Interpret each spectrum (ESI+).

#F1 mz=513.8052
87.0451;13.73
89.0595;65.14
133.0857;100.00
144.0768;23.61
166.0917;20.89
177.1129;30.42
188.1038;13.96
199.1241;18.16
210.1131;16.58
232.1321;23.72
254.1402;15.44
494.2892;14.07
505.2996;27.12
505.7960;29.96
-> Fragments with one fitting formula: 133.0857 C6H13O3+, 89.0595 C4H9O2+. It comes off at 3.5 min.

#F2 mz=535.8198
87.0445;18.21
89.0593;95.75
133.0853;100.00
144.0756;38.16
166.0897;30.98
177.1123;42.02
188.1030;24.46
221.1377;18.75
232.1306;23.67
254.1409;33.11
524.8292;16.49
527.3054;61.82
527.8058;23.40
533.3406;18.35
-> Fragments with one fitting formula: 144.0756 C5H10N3O2+, 89.0593 C4H9O2+, 87.0445 C4H7O2+. It comes off at 3.5 min.

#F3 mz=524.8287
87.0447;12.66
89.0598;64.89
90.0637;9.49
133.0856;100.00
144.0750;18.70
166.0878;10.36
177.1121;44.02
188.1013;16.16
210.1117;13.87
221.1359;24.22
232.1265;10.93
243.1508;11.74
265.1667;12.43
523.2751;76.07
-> Fragments with one fitting formula: 133.0856 C6H13O3+, 89.0598 C4H9O2+. It comes off at 3.5 min.

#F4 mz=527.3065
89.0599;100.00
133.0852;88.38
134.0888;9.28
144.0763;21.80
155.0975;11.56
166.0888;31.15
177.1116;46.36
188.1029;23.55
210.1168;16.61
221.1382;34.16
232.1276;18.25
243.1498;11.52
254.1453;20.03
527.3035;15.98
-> Best ion formula, uncertain: C24H47O12+. A better scan would help confirm this. It comes off at 3.5 min.
Peaks:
- 527.3035 C24H47O12+ (precursor)
- 221.1382 C10H21O5+
- 177.1116 C8H17O4+
- 133.0852 C6H13O3+
- 89.0599 C4H9O2+

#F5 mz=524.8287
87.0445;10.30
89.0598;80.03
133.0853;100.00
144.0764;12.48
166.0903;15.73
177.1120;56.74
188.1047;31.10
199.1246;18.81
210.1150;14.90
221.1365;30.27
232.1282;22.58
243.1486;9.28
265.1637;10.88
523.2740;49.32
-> Fragments with one fitting formula: 89.0598 C4H9O2+, 87.0445 C4H7O2+. It comes off at 3.5 min.

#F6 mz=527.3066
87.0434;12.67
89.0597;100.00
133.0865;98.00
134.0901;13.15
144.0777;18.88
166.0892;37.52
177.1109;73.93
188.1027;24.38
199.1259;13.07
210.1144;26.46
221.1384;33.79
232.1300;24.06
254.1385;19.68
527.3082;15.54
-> Best ion formula, uncertain: C24H47O12+. A better scan would help confirm this. It comes off at 3.5 min.
Peaks:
- 527.3082 C24H47O12+ (precursor)
- 221.1384 C10H21O5+
- 177.1109 C8H17O4+
- 133.0865 C6H13O3+
- 89.0597 C4H9O2+
- 87.0434 C4H7O2+

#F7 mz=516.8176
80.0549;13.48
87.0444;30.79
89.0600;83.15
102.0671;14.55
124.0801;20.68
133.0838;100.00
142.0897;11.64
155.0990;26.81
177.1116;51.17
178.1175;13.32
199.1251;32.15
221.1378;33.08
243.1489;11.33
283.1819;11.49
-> Fragments with one fitting formula: 89.0600 C4H9O2+, 87.0444 C4H7O2+. It comes off at 3.5 min.

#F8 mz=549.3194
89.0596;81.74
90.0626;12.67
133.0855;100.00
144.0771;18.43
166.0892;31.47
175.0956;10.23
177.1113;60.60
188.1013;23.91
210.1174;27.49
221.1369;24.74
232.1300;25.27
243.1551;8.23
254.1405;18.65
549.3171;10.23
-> Fragments with one fitting formula: 133.0855 C6H13O3+, 89.0596 C4H9O2+. It comes off at 3.5 min.

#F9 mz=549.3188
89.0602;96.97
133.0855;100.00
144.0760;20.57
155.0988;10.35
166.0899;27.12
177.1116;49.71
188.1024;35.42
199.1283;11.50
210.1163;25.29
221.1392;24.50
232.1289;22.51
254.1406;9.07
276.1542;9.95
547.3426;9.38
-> Fragments with one fitting formula: 144.0760 C5H10N3O2+, 133.0855 C6H13O3+, 89.0602 C4H9O2+. It comes off at 3.5 min.

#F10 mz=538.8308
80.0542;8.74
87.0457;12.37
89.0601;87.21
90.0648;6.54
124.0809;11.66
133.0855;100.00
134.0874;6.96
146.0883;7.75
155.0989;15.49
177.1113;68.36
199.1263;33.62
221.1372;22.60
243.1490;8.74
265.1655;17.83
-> Fragments with one fitting formula: 133.0855 C6H13O3+, 89.0601 C4H9O2+. It comes off at 3.5 min.

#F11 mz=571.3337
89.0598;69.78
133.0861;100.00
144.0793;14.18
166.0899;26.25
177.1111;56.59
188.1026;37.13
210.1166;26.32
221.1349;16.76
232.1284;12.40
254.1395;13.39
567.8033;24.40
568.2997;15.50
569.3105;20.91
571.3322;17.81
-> Fragments with one fitting formula: 133.0861 C6H13O3+, 89.0598 C4H9O2+. It comes off at 3.6 min.

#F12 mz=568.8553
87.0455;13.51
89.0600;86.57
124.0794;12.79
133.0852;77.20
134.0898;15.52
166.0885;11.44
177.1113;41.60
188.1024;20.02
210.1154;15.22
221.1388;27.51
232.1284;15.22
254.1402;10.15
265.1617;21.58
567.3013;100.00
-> Fragments with one fitting formula: 89.0600 C4H9O2+. It comes off at 3.6 min.

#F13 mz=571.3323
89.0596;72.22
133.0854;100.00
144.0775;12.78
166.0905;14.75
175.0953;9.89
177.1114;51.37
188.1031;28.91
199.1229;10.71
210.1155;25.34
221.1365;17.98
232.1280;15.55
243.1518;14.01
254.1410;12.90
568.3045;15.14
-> Best ion formula, uncertain: C26H51O13+. Another ion of the same compound would help confirm this. It comes off at 3.6 min.
Peaks:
- 177.1114 C8H17O4+
- 175.0953 C8H15O4+
- 133.0854 C6H13O3+
- 89.0596 C4H9O2+

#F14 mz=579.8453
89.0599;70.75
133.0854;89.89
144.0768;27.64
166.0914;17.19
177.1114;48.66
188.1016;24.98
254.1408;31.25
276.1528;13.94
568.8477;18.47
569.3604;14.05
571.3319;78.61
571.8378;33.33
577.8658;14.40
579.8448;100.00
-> Fragments with one fitting formula: 133.0854 C6H13O3+, 89.0599 C4H9O2+. It comes off at 3.6 min.

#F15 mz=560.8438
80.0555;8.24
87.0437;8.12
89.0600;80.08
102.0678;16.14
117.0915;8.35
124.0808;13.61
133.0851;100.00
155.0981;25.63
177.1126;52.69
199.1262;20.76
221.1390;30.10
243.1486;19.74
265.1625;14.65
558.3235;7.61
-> Fragments with one fitting formula: 89.0600 C4H9O2+, 87.0437 C4H7O2+. It comes off at 3.6 min.

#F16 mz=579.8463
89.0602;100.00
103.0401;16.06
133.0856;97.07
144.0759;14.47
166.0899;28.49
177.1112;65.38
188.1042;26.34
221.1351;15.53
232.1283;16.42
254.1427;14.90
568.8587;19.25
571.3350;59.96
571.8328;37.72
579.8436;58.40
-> Fragments with one fitting formula: 144.0759 C5H10N3O2+, 133.0856 C6H13O3+, 89.0602 C4H9O2+. It comes off at 3.6 min.

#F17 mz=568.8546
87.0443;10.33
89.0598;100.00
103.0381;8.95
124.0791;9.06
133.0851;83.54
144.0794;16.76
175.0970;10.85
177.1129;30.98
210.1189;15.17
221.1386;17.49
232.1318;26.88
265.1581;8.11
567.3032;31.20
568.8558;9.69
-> Fragments with one fitting formula: 103.0381 C4H7O3+, 89.0598 C4H9O2+, 87.0443 C4H7O2+. It comes off at 3.6 min.

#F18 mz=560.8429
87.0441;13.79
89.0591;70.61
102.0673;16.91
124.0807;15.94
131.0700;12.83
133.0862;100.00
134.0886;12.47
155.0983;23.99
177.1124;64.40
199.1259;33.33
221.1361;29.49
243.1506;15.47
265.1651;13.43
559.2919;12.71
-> Fragments with one fitting formula: 133.0862 C6H13O3+, 131.0700 C6H11O3+, 89.0591 C4H9O2+, 87.0441 C4H7O2+. It comes off at 3.6 min.

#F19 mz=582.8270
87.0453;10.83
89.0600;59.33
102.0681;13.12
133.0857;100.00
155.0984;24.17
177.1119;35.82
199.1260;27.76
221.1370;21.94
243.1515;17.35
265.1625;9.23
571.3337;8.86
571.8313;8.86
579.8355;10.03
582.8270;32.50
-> Fragments with one fitting formula: 133.0857 C6H13O3+, 89.0600 C4H9O2+. It comes off at 3.6 min.

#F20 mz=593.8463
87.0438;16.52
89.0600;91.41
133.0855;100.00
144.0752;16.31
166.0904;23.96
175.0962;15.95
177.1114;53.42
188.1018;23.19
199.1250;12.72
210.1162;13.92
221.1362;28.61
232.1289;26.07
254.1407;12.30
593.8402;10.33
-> Fragments with one fitting formula: 133.0855 C6H13O3+, 89.0600 C4H9O2+, 87.0438 C4H7O2+. It comes off at 3.6 min.

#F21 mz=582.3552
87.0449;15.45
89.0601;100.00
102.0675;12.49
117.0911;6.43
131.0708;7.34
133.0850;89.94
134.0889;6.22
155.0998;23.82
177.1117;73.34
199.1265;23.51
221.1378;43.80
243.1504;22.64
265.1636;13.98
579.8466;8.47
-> Fragments with one fitting formula: 117.0911 C6H13O2+, 89.0601 C4H9O2+. It comes off at 3.6 min.

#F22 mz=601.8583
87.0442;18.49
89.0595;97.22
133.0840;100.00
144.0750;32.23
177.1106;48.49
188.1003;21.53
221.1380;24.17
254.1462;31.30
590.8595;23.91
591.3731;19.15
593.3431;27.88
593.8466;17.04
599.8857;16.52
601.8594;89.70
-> Fragments with one fitting formula: 89.0595 C4H9O2+, 87.0442 C4H7O2+. It comes off at 3.6 min.

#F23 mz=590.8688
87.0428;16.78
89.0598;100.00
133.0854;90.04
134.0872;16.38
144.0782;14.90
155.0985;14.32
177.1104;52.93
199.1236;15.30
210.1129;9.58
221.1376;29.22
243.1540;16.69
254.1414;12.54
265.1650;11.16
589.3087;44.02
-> Fragments with one fitting formula: 133.0854 C6H13O3+, 89.0598 C4H9O2+. It comes off at 3.6 min.

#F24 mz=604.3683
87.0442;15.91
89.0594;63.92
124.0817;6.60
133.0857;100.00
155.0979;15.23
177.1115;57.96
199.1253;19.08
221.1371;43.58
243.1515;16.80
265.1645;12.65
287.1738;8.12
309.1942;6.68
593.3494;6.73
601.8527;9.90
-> Ion formula C30H54NO11+; adduct and structure open. A better scan would help confirm this. It comes off at 3.6 min.
Peaks:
- 265.1645 C12H25O6+
- 221.1371 C10H21O5+
- 177.1115 C8H17O4+
- 133.0857 C6H13O3+
- 89.0594 C4H9O2+
- 87.0442 C4H7O2+

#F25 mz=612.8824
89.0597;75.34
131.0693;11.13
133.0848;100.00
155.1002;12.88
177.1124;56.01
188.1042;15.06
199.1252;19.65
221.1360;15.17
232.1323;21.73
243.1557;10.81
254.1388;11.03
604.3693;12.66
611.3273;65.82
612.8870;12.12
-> Fragments with one fitting formula: 89.0597 C4H9O2+. It comes off at 3.6 min.

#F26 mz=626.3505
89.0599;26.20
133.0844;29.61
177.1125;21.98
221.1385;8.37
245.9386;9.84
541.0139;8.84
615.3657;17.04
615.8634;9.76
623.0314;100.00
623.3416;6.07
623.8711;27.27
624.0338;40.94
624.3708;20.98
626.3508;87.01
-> Best ion formula, uncertain: C30H53NNaO11+. Another ion of the same compound would help confirm this. Some main peaks are unassigned, so the spectrum may be mixed. It comes off at 3.6 min.

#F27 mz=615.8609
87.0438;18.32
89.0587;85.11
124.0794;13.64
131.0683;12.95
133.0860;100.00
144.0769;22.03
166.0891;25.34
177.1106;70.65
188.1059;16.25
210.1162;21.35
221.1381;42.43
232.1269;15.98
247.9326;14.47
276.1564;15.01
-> Fragments with one fitting formula: 133.0860 C6H13O3+, 89.0587 C4H9O2+, 87.0438 C4H7O2+. It comes off at 3.6 min.

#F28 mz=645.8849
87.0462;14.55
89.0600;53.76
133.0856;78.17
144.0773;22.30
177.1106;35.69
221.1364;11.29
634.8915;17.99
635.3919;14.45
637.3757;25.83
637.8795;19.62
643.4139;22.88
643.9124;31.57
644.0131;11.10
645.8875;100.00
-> Fragments with one fitting formula: 133.0856 C6H13O3+, 89.0600 C4H9O2+. It comes off at 3.7 min.

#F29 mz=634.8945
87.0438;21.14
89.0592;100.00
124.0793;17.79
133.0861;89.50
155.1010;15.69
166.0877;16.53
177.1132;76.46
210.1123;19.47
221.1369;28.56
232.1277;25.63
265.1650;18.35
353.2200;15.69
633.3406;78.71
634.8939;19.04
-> Fragments with one fitting formula: 133.0861 C6H13O3+, 89.0592 C4H9O2+, 87.0438 C4H7O2+. It comes off at 3.7 min.

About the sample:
Organism: Homo sapiens
MS platform: maXis impact HD
Material: stool (fecal swab)
Extract: 90% ethanol-water
Method: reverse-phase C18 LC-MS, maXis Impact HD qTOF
Project: American Gut Phase 1 - Metabolomics
